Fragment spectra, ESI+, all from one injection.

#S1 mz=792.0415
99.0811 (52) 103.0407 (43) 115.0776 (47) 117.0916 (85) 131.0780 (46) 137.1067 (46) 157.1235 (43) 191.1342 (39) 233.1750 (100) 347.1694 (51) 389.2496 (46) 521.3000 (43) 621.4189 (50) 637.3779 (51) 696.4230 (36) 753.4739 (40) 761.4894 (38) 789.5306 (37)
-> By mass alone: 137.1067 C8H13N2+, 117.0916 C6H13O2+, 99.0811 C6H11O+. Formula: undetermined. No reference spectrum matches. Retention 8.7 min.

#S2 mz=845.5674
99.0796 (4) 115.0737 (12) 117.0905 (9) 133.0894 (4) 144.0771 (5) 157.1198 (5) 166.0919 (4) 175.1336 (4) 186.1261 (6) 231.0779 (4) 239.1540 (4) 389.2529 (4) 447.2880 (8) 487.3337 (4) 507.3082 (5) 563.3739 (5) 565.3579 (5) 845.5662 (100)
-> Formula: undetermined. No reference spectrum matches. Retention 9.1 min.

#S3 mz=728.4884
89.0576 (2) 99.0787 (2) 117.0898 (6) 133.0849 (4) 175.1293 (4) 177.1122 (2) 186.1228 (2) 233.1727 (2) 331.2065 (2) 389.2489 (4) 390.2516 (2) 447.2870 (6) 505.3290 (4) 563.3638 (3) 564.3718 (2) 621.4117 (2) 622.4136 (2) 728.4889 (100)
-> Formula: undetermined. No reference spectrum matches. Retention 9.1 min.

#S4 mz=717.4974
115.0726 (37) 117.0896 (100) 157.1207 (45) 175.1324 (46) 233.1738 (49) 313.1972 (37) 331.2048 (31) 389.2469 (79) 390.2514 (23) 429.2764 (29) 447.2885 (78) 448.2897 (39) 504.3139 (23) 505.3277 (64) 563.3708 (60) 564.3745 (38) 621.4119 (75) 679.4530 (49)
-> Formula: undetermined. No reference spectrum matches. Retention 9.1 min.

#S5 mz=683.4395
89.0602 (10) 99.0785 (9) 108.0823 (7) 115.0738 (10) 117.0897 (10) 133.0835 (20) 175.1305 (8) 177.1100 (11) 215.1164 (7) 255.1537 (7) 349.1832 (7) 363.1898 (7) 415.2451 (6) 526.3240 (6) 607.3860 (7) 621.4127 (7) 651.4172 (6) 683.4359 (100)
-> Losses from the precursor: CH4O to 651.4172. By mass alone: 89.0602 C4H9O2+. Formula: undetermined. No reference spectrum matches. Retention 9.2 min.

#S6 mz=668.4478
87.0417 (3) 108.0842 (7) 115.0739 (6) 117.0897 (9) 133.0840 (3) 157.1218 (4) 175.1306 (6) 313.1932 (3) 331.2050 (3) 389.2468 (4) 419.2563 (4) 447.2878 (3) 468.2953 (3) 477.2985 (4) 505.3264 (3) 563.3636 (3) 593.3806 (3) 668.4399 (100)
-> Formula: undetermined. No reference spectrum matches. Retention 9.9 min.

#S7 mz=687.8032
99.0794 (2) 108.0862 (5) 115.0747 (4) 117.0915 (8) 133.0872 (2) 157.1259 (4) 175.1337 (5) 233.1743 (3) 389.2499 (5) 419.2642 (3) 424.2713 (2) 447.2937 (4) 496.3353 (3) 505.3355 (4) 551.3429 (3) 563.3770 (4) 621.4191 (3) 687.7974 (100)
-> By mass alone: 117.0915 C6H13O2+. Formula: undetermined. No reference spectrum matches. Retention 10.1 min.

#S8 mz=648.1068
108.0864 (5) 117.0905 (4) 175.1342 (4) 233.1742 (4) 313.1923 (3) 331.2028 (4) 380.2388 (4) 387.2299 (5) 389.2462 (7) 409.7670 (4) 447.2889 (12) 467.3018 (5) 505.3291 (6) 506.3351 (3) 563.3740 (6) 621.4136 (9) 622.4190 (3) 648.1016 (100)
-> Formula: undetermined. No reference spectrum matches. Retention 10.5 min.

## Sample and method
Species: Mus musculus
Acquired on: maXis
Treatment stage: Post-treatment
Time: day after treatment: d14
Treatment: drinking water only (control)
Material: feces
Method: C18 reverse phase, positive ESI LC-MS/MS
Keywords: Metabolomics
